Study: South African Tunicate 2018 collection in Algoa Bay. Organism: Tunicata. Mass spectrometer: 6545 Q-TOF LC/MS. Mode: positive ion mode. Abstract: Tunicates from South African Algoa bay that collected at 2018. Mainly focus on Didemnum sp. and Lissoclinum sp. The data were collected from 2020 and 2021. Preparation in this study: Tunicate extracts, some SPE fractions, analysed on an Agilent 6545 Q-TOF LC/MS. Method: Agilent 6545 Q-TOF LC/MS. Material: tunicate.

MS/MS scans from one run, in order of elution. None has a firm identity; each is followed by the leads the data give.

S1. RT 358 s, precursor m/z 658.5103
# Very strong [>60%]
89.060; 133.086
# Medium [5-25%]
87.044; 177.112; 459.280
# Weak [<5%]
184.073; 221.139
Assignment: Ion C33H72NO11+, likely [M+NH4]+ of C33H68O11; structure open. Likely class: Organooxygen compounds.
Chance of each structure for C33H68O11 [M+NH4]+: C13-Alcohol-10-ethoxylate, CCCCCCCCCCCCCOCCOCCOCCOCCOCCOCCOCCOCCOCCOCCO (0.23) | CCCCCCCCCCCC(C)OCCOCCOCCOCCOCCOCCOCCOCCOCCOCCO (0.20) | CC(C)CCCCCCCCCCOCCOCCOCCOCCOCCOCCOCCOCCOCCOCCO (0.05) | other (0.52)
Fragment ions: 459.280: C20H43O11+ | 177.112: C8H17O4+ | 133.086: C6H13O3+ | 89.060: C4H9O2+ | 87.044: C4H7O2+

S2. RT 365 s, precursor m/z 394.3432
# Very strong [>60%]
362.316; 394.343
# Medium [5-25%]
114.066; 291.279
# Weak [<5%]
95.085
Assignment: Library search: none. Ranked ion formulas (unconfirmed): C23H44N3O2+ (96% of fragment height). Top candidate: [M+H]+ of C23H43N3O2. If C23H44N3O2+: fragment formulas: 362.316 C22H40N3O+, 291.279 C19H35N2+, 114.066 C4H8N3O+, 95.085 C7H11+. Neutral losses: CH4O to 362.316.

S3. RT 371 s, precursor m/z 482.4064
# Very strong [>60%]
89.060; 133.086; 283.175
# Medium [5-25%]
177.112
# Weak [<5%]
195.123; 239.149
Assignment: Ion C25H56NO7+, likely [M+NH4]+ of C25H52O7; structure open. Likely class: Organooxygen compounds.
Chance of each structure for C25H52O7 [M+NH4]+: CCCCCCCCCCCCCOCCOCCOCCOCCOCCOCCO (0.27) | CCCCCCCCCCCC(C)OCCOCCOCCOCCOCCOCCO (in silico) (0.08) | other (0.65)
Fragment ions: 283.175: C12H27O7+ | 195.123: C8H19O5+

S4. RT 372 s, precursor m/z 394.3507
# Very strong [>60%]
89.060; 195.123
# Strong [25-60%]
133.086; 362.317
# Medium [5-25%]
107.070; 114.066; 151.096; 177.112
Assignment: Ion C21H48NO5+, likely [M+NH4]+ of C21H44O5; structure open. Likely class: Organooxygen compounds. This scan alone may not settle the call.
Chance of each structure for C21H44O5 [M+NH4]+: 2-[2-[2-(2-tridecoxyethoxy)ethoxy]ethoxy]ethanol, CCCCCCCCCCCCCOCCOCCOCCOCCO (0.12) | 2-[2-[2-(2-tridecan-7-yloxyethoxy)ethoxy]ethoxy]ethanol, CCCCCCC(CCCCCC)OCCOCCOCCOCCO (0.06) | CCCCCCCCCCCC(C)OCCOCCOCCOCCO (in silico) (0.04) | other (0.78)
Fragment ions: 195.123: C8H19O5+ | 151.096: C6H15O4+ | 107.070: C4H11O3+

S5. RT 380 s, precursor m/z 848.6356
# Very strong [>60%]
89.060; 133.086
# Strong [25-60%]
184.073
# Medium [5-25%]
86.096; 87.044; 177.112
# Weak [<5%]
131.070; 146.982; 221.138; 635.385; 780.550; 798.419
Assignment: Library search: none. No formula scored well. Low-mass fragments fit 89.060 C4H9O2+, 87.044 C4H7O2+, 86.096 C5H12N+. Possible markers: 89.060 (polyethylene glycol unit).

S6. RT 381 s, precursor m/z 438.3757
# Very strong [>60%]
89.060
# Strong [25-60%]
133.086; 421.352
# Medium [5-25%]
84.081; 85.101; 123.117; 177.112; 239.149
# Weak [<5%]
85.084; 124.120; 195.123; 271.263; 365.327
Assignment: Ion C23H52NO6+, likely [M+NH4]+ of C23H48O6; structure open. Likely class: Organooxygen compounds.
Chance of each structure for C23H48O6 [M+NH4]+: 2-[2-[2-[2-(2-tridecoxyethoxy)ethoxy]ethoxy]ethoxy]ethanol, CCCCCCCCCCCCCOCCOCCOCCOCCOCCO (0.13) | CCCCCCCCCCCC(C)OCCOCCOCCOCCOCCO (in silico) (0.08) | CCCCCCCC(CCCCC)OCCOCCOCCOCCOCCO (0.03) | other (0.76)
Fragment ions: 421.352: C23H49O6+ loss of NH3 | 239.149: C10H23O6+ | 123.117: C9H15+ | 85.101: C6H13+

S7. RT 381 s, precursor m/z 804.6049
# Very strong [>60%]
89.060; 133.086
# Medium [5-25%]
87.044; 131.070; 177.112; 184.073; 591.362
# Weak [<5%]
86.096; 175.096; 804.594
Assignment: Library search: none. No formula scored well. Low-mass fragments fit 131.070 C6H11O3+, 89.060 C4H9O2+, 87.044 C4H7O2+. Possible markers: 89.060 (polyethylene glycol unit).

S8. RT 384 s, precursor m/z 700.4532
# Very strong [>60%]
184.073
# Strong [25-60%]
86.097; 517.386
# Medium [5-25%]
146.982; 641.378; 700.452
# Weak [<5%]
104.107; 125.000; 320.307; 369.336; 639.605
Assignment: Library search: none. Ranked ion formulas (unconfirmed): C35H68NNaO9P+ (85% of fragment height). Neutral losses: C3H9N to 641.378. Low-mass fragments fit 86.097 C5H12N+.

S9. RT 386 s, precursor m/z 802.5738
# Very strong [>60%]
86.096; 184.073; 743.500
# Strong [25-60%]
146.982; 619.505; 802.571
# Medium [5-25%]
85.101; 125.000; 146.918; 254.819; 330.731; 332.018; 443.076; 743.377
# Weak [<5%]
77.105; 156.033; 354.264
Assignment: Tentative composition C45H82NNaO7P+. Likely class: Glycerophospholipids.
Fragment ions: 802.571: precursor | 743.500: C42H73NaO7P+ loss of C3H9N | 354.264: C20H36NO4+ | 146.982: C2H5NaO4P+ | 86.096: C5H12N+ | 85.101: C6H13+

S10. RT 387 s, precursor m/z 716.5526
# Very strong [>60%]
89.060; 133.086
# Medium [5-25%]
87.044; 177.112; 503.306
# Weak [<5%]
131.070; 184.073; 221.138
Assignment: Ion C36H78NO12+, likely [M+NH4]+ of C36H74O12; structure open. Likely class: Organooxygen compounds.
Chance of each structure for C36H74O12 [M+NH4]+: CCCCCCCCCCCCCCOCCOCCOCCOCCOCCOCCOCCOCCOCCOCCOCCO (0.46) | other (0.54)
Fragment ions: 503.306: C22H47O12+ | 177.112: C8H17O4+ | 133.086: C6H13O3+ | 89.060: C4H9O2+ | 87.044: C4H7O2+

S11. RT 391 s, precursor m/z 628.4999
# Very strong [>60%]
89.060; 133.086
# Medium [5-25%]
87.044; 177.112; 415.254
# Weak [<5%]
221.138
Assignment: [M+NH4]+ of C32H66O10; a weak lead is CCCCCCCCCCCCCCOCCOCCOCCOCCOCCOCCOCCOCCOCCO or something close to it. Likely class: Organooxygen compounds.
Chance of each structure for C32H66O10 [M+NH4]+: CCCCCCCCCCCCCCOCCOCCOCCOCCOCCOCCOCCOCCOCCO (0.66) | other (0.34)
Fragment ions: 415.254: C18H39O10+ | 177.112: C8H17O4+ | 133.086: C6H13O3+ | 89.060: C4H9O2+ | 87.044: C4H7O2+

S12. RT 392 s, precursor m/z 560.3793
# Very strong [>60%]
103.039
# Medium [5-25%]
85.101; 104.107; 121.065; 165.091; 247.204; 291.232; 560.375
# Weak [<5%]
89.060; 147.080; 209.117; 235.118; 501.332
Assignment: Ion C29H54NO9+, likely [M+NH4]+ of C29H50O9; structure open.
Chance of each structure for C29H50O9 [M+NH4]+: CCCCCCCCCc1ccc(OCCOCCOCCOCCOCCOCCOCC(=O)O)cc1 (0.20) | CCC(C)CCC(CC)c1ccc(OCCOCCOCCOCCOCCOCCOCC(=O)O)cc1 (0.06) | other (0.74)
Fragment ions: 560.375: precursor | 291.232: C19H31O2+ | 247.204: C17H27O+ | 209.117: C12H17O3+ | 165.091: C10H13O2+ | 121.065: C8H9O+ | 103.039: C4H7O3+ | 85.101: C6H13+

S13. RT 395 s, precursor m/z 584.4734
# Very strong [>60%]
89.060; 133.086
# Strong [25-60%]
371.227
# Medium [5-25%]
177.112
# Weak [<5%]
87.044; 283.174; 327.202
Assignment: [M+NH4]+ of C30H62O9; a weak lead is CCCCCCCCCCCCCCOCCOCCOCCOCCOCCOCCOCCOCCO or something close to it. Likely class: Organooxygen compounds.
Chance of each structure for C30H62O9 [M+NH4]+: CCCCCCCCCCCCCCOCCOCCOCCOCCOCCOCCOCCOCCO (0.60) | other (0.40)
Fragment ions: 371.227: C16H35O9+ | 177.112: C8H17O4+ | 133.086: C6H13O3+ | 89.060: C4H9O2+

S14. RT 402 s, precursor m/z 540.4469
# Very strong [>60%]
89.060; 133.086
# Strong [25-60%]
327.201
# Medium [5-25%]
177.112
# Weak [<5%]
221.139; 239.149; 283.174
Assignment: [M+NH4]+ of C28H58O8; a weak lead is CCCCCCCCCCCCCCOCCOCCOCCOCCOCCOCCOCCO or something close to it. Likely class: Organooxygen compounds.
Chance of each structure for C28H58O8 [M+NH4]+: CCCCCCCCCCCCCCOCCOCCOCCOCCOCCOCCOCCO (0.61) | other (0.39)
Fragment ions: 327.201: C14H31O8+ | 283.174: C12H27O7+ | 239.149: C10H23O6+

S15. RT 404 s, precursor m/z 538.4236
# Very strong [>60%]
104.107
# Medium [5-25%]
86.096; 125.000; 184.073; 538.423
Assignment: Ion C28H61NO6P+, likely [M+H]+ of C28H60NO6P; structure open. Likely class: Glycerophospholipids.
Fragment ions: 538.423: precursor | 125.000: C2H6O4P+ | 104.107: C5H14NO+ | 86.096: C5H12N+
